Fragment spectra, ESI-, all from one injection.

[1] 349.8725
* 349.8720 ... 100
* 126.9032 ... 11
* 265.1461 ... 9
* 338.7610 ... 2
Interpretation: Reads as inorganic or metal-containing ion. This scan alone may not settle the call. Confidence 0.78. RT 15.3 min. Collision energy 25.

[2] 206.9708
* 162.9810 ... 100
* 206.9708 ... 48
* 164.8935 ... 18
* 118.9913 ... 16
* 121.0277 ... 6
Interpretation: Reads as inorganic or metal-containing ion. This scan alone may not settle the call. Confidence 0.78. RT 15.4 min. Collision energy 25.

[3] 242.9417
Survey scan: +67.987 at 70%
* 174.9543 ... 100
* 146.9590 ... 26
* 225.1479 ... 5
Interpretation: Reads as inorganic or metal-containing ion. This scan alone may not settle the call. Confidence 0.78. RT 15.4 min. Collision energy 25.

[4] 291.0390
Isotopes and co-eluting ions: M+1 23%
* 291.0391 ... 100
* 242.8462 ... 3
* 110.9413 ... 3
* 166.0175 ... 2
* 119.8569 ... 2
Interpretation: Reads as inorganic or metal-containing ion. Confidence 0.65. RT 15.4 min. Collision energy 25.

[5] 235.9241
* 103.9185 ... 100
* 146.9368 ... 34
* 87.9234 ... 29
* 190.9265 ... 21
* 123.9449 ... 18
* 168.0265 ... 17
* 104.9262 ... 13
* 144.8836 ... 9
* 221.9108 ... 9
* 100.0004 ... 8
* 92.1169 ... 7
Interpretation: Reads as inorganic or metal-containing ion. Confidence 0.80. RT 15.4 min. Collision energy 25.

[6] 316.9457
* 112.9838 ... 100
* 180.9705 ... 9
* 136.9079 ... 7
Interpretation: Reads as inorganic or metal-containing ion. Confidence 0.80. The spectrum may be mixed. RT 15.4 min. Collision energy 25.

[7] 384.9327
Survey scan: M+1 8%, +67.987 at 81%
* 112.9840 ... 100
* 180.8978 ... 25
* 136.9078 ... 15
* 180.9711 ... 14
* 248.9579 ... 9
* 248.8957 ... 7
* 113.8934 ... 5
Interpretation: Reads as inorganic or metal-containing ion. Confidence 0.80. RT 15.3 min. Collision energy 25.

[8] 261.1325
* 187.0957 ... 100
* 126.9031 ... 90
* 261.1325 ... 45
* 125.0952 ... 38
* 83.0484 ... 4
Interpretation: Tentative composition C12H21O6-. This scan alone may not settle the call. The spectrum may be mixed. RT 15.4 min. Collision energy 25.

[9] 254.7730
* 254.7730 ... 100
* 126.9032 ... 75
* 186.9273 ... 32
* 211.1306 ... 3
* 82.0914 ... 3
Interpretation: Reads as inorganic or metal-containing ion. Confidence 0.80. The spectrum may be mixed. RT 15.4 min. Collision energy 25.

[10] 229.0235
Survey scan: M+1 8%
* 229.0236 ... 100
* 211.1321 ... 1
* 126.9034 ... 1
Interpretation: Reads as inorganic or metal-containing ion. This scan alone may not settle the call. Confidence 0.78. RT 15.4 min. Collision energy 25.

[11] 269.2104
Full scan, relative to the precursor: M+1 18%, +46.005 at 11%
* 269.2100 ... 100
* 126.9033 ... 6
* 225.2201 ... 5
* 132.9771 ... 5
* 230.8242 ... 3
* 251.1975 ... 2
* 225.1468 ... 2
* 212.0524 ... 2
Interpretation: Tentative composition C16H29O3-. This scan alone may not settle the call. RT 15.4 min. Collision energy 25.

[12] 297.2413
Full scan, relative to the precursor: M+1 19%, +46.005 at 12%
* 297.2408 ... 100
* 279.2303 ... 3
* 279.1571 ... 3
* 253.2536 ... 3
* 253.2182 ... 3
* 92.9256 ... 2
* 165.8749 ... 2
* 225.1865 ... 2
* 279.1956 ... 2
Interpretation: Tentative composition C18H33O3-. RT 15.4 min. Collision energy 25.

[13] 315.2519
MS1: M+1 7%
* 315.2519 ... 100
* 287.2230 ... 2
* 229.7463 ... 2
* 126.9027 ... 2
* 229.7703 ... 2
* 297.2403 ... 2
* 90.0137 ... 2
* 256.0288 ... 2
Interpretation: Tentative composition C18H35O4-. This scan alone may not settle the call. RT 15.4 min. Collision energy 25.

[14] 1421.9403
* 279.2314 ... 100 [C18H31O2-]
* 253.2159 ... 34 [C16H29O2-]
* 415.2253 ... 30 [C28H31O3-]
* 152.9944 ... 27 [C3H6O5P-]
* 695.4656 ... 27
* 78.9573 ... 23
* 669.4459 ... 22
* 389.2090 ... 20 [C26H29O3-]
* 433.2342 ... 11
* 228.8622 ... 10
* 102.9544 ... 9
* 813.0665 ... 9
* 302.7169 ... 9
* 1156.2654 ... 8
* 517.9993 ... 8
* 138.1435 ... 7
* 105.8750 ... 6
Interpretation: Ion C79H139O17P2-, likely [M-H]- of C79H140O17P2; structure open. Likely class: Glycerophospholipids. Confidence 0.71. RT 15.4 min. Collision energy 25.

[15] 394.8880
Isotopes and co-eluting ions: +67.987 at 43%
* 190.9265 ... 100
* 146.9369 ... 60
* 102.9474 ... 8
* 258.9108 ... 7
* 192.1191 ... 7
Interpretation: Reads as inorganic or metal-containing ion. Confidence 0.80. RT 15.3 min. Collision energy 25.

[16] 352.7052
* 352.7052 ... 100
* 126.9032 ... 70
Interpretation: Reads as inorganic or metal-containing ion. This scan alone may not settle the call. Confidence 0.78. RT 15.4 min. Collision energy 25.

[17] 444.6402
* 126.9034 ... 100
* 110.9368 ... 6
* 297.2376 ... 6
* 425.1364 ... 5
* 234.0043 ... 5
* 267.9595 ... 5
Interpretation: Reads as inorganic or metal-containing ion. Confidence 0.65. RT 15.4 min. Collision energy 25.

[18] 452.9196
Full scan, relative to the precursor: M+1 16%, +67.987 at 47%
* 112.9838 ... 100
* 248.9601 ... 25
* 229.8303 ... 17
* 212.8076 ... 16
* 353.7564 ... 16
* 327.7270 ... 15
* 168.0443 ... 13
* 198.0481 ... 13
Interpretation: Reads as inorganic or metal-containing ion. Confidence 0.65. RT 15.4 min. Collision energy 25.

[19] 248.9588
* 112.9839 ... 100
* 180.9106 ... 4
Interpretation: Reads as inorganic or metal-containing ion. Confidence 0.65. The spectrum may be mixed. RT 15.4 min. Collision energy 25.

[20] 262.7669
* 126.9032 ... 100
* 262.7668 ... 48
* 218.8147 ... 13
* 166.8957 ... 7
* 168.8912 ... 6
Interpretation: Reads as inorganic or metal-containing ion. Confidence 0.80. RT 15.3 min. Collision energy 25.

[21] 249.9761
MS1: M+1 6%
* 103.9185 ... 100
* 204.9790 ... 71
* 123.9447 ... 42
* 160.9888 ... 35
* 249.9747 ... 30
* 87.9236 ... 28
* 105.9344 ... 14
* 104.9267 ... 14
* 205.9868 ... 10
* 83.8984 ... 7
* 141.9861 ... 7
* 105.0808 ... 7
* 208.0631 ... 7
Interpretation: Reads as inorganic or metal-containing ion. Confidence 0.80. RT 15.4 min. Collision energy 25.

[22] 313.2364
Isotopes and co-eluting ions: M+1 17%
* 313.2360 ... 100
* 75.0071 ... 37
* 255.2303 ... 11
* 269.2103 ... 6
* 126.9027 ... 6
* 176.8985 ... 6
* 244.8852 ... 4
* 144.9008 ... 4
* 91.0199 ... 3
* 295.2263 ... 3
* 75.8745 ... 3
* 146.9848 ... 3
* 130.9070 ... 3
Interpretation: Ion C18H33O4-, likely [M-H]- of C18H34O4; structure open. RT 15.3 min. Collision energy 25.

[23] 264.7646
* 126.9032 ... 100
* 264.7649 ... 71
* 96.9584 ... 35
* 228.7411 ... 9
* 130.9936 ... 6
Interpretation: Reads as inorganic or metal-containing ion. Confidence 0.65. The spectrum may be mixed. RT 15.4 min. Collision energy 25.

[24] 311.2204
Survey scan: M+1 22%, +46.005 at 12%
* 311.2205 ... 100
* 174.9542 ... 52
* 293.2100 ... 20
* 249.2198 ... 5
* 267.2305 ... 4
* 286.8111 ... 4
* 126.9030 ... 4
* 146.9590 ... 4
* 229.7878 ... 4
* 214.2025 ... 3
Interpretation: Tentative composition C18H31O4-. RT 15.4 min. Collision energy 25.

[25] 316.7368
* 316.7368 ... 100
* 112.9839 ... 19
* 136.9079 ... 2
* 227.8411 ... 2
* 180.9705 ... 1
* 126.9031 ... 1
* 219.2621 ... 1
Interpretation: Reads as inorganic or metal-containing ion. Confidence 0.80. RT 15.4 min. Collision energy 25.

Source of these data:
Organism: Mus musculus
Acquired on: Thermo Q Exactive Plus Orbitrap
Sample metadata: time: 16 weeks; method: negative mode, reversed phase C18; genotype: LBP overexpression knock-in (LBP KI/KI); treatment: normal diet; material: liver; chromatography: Reversed phase; ACQUITY UPLC CSH C18 (100 x 2.1mm,1.7um)
Project: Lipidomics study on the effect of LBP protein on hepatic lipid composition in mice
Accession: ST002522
